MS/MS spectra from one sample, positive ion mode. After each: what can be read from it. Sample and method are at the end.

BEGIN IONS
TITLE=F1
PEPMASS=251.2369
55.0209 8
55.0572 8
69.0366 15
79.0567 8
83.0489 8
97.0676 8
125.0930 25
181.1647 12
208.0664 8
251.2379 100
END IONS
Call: Tentative composition C17H31O+. Retention 10 s.

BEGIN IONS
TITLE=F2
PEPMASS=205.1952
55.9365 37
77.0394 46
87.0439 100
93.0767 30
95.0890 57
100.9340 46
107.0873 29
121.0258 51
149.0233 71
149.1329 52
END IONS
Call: The ion is C15H25+. Much of the strong signal is not assigned to this ion. Retention 9 s.

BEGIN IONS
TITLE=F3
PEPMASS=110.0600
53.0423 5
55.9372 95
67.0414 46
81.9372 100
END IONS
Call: C6H8NO+; most likely C6H7NO as [M+H]+. No structure assigned. Much of the strong signal is not assigned to this ion. Retention 8 s.

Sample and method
Source given for the study: vinegar
MS platform: Agilent 5977B,  TripleTOF5600
Material: commercial vinegar
Project: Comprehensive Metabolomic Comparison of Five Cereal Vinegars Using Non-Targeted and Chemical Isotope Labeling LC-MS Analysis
